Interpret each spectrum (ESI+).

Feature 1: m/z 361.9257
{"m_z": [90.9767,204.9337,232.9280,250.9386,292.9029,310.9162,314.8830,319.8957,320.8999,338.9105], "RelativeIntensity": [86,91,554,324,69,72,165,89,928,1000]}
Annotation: Reads as inorganic or metal-containing ion. Retention 232 s.

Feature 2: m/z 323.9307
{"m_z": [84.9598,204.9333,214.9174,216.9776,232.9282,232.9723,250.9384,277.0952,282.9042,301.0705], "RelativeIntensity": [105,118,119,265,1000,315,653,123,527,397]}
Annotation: Reads as inorganic or metal-containing ion. Retention 232 s.

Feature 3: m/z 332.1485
{"m_z": [105.0331,135.0026,149.0597,150.0630,232.9286,290.8957,308.9063], "RelativeIntensity": [104,119,1000,50,20,57,25], "assignment": ["C7H5O+ benzoyl","","C9H9O2+ (*CCOC(=O)c1ccccc1)","","","",""]}
Annotation: [M+NH4]+ of C18H18O5, probably Diethylene glycol dibenzoate, O=C(OCCOCCOC(=O)c1ccccc1)c1ccccc1. This scan alone may not settle the call. Retention 232 s.
Ranked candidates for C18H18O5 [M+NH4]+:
  74% Diethylene glycol dibenzoate, O=C(OCCOCCOC(=O)c1ccccc1)c1ccccc1
  26% something else

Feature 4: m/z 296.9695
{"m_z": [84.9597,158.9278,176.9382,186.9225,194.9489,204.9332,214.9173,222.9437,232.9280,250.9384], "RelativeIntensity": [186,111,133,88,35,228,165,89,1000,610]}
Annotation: Reads as inorganic or metal-containing ion. Retention 232 s.

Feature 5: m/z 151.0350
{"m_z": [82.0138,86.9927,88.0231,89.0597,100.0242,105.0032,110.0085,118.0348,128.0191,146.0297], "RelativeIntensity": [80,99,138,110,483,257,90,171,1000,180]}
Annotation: Probably not a sample metabolite as such: magnesium adduct ion, MgC5H7N2O2+. This scan alone may not settle the call. Retention 233 s.

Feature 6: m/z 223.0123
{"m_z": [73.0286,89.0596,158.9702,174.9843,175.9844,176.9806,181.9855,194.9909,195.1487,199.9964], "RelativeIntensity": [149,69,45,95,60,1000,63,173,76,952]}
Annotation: Reads as inorganic or metal-containing ion. This scan alone may not settle the call. Retention 234 s.

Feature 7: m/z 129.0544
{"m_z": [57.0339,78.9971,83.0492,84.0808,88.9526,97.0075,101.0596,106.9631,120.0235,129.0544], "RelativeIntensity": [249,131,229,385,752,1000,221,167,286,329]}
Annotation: Losses from the precursor: CO to 101.0596, CH2O2 to 83.0492. Low-mass fragments fit 101.0596 C5H9O2+, 83.0492 C5H7O+, 57.0339 C3H5O+. No formula scored well. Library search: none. Retention 235 s.

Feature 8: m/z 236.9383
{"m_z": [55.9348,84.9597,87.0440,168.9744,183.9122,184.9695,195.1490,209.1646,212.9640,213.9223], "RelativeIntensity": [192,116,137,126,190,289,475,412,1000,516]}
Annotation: Reads as inorganic or metal-containing ion. Retention 236 s.

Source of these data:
Mass spectrometer: Q Exactive
Study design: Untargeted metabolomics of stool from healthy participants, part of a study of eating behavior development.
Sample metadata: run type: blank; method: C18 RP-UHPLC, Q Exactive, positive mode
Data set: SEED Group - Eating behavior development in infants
Tags: Metabolomics
